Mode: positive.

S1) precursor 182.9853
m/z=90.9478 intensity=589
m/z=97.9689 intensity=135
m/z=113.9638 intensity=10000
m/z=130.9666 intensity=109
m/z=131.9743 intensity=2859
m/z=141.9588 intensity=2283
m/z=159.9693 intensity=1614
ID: Likely inorganic or metal-containing ion. Estimated probability 0.80. Observed at 31 s.

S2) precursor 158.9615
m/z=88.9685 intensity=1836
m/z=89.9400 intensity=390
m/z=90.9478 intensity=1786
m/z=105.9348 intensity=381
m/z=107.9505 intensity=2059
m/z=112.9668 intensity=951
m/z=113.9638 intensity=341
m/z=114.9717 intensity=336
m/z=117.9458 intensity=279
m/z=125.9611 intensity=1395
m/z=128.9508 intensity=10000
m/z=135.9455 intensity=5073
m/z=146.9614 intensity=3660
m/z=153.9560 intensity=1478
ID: Likely inorganic or metal-containing ion. Estimated probability 0.80. Observed at 31 s.

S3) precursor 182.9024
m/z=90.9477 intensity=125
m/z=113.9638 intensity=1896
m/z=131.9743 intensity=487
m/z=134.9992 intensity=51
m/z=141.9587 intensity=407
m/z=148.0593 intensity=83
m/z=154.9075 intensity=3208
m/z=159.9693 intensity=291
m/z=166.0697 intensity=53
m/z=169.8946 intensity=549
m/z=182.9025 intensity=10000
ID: Likely inorganic or metal-containing ion. Estimated probability 0.80. Observed at 33 s.

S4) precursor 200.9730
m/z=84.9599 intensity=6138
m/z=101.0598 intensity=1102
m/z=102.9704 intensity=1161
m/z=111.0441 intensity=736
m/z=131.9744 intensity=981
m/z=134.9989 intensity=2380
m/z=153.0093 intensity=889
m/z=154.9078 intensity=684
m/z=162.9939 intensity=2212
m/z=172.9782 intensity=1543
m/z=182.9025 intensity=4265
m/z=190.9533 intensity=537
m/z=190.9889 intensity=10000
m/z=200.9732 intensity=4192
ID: Reads as calcium adduct ion (CaC8H3NO3+). Estimated probability 0.93. Observed at 33 s.

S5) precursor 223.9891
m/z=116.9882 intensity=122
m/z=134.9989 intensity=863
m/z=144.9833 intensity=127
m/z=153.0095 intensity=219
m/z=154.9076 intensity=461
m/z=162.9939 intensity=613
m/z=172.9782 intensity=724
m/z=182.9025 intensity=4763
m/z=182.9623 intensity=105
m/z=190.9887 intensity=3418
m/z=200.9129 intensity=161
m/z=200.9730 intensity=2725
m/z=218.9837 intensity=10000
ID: Likely inorganic or metal-containing ion. Estimated probability 0.80. Observed at 33 s.

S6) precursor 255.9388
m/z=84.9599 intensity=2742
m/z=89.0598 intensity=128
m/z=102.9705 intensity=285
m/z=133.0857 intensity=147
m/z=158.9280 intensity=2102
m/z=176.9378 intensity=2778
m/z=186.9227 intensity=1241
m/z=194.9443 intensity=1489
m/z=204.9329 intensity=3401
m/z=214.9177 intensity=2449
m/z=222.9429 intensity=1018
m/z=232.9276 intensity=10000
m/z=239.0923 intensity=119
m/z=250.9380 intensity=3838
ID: Likely inorganic or metal-containing ion. Estimated probability 0.80. Observed at 34 s.

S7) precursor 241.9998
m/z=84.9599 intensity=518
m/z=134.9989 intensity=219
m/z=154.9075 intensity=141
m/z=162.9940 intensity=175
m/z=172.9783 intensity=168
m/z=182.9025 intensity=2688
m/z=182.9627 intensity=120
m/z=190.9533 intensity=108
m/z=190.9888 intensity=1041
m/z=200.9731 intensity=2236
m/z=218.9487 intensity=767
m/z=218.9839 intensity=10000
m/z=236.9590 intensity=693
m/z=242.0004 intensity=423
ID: Likely inorganic or metal-containing ion. Estimated probability 0.80. Observed at 34 s.

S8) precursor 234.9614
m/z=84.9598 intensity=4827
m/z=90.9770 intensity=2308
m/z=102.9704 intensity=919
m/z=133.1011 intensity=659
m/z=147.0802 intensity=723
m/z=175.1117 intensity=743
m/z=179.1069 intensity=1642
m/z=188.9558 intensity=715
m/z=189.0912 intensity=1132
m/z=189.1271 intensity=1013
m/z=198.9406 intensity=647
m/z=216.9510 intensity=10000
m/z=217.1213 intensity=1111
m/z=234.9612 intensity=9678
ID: Likely inorganic or metal-containing ion. A better scan would help confirm this. Estimated probability 0.78. Observed at 35 s.

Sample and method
Source given for the study: environmental samples
Acquired on: Q Exactive
Study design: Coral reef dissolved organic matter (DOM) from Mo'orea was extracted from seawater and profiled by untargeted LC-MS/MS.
Method: Q Exactive LC-MS/MS, PPL extract
Setting: coral reef, Mo'orea
Material: seawater DOM (PPL extract)
Dataset: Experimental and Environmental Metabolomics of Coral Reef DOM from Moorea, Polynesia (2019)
